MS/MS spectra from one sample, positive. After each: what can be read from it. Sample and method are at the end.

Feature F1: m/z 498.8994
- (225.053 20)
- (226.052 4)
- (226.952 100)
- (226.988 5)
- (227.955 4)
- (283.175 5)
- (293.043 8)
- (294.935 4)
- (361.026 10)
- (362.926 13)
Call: Likely inorganic or metal-containing ion. Estimated probability 0.80. Observed at 1023 s.

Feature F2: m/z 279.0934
- (201.047 26) <C12H10OP+ loss of C6H6>
- (201.082 3)
- (202.046 3)
- (203.002 2)
- (203.111 2)
- (208.073 2)
- (211.000 2)
- (217.103 2)
- (218.129 2)
- (219.056 17)
- (235.175 2)
- (236.103 2)
- (248.061 2)
- (249.143 2)
- (250.173 2)
- (262.260 2)
- (263.101 2)
- (279.094 100) <precursor>
Call: [M+H]+ of C18H15OP; best candidate, uncertain: Triphenylphosphine oxide, O=P(c1ccccc1)(c1ccccc1)c1ccccc1. Estimated probability 0.58. Observed at 1024 s.
Structure candidates for C18H15OP [M+H]+, most likely first: 0.58 Triphenylphosphine oxide, O=P(c1ccccc1)(c1ccccc1)c1ccccc1 | 0.42 not listed

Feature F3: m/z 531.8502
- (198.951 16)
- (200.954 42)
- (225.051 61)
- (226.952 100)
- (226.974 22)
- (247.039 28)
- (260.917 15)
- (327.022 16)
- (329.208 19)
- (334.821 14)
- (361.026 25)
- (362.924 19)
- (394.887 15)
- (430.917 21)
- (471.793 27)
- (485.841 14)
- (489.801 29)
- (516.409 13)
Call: Mass differences fit C3H6 to 489.801, CH2O2 to 485.841. Observed at 1033 s.

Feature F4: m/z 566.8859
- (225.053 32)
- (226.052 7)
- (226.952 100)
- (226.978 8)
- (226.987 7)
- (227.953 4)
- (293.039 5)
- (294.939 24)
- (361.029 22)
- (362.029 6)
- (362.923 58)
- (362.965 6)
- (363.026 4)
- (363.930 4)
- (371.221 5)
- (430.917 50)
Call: Likely inorganic or metal-containing ion. Estimated probability 0.80. Observed at 1037 s.

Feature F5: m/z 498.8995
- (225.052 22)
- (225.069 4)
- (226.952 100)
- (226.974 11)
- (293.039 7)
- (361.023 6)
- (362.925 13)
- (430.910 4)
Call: Likely inorganic or metal-containing ion. Estimated probability 0.80. Observed at 1054 s.

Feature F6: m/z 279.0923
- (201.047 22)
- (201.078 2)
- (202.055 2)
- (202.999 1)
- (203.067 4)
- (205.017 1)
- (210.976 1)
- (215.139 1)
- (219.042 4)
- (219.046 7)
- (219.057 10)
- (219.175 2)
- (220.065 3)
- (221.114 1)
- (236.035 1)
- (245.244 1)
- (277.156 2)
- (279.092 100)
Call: Ranked ion formulas (unconfirmed): C14H16ClN2O2+, score 0.51; C12H15N4O2S+, score 0.09. If right, neutral C14H15ClN2O2, [M+H]+. Assuming C14H16ClN2O2+: main product ions: 219.057 C13H12ClO+, 205.017 C10H6ClN2O+, 201.047 C13H10Cl+. Observed at 1054 s.

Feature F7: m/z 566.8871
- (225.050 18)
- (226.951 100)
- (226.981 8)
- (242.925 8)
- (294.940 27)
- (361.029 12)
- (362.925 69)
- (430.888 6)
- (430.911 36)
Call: Likely inorganic or metal-containing ion. Estimated probability 0.80. Observed at 1076 s.

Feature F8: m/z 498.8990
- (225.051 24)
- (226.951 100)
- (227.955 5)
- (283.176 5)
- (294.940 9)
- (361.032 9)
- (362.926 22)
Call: Likely inorganic or metal-containing ion. Estimated probability 0.80. Observed at 1085 s.

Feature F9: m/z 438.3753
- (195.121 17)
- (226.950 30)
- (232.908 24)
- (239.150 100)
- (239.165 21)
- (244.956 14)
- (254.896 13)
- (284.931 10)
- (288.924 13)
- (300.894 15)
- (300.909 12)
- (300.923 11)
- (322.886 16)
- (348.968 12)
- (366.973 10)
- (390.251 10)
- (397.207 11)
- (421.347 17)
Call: Mass differences fit NH3 to 421.347. Ranked ion formulas (unconfirmed): C25H48N3O3+, score 0.10. Observed at 1131 s.

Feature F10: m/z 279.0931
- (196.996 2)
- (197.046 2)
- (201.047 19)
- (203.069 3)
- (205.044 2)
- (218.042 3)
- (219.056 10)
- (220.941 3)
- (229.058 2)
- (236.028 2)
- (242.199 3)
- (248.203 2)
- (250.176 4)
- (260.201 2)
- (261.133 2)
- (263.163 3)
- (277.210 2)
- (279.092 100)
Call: [M+H]+ of C18H15OP; best candidate, uncertain: Triphenylphosphine oxide, O=P(c1ccccc1)(c1ccccc1)c1ccccc1. Observed at 1147 s.
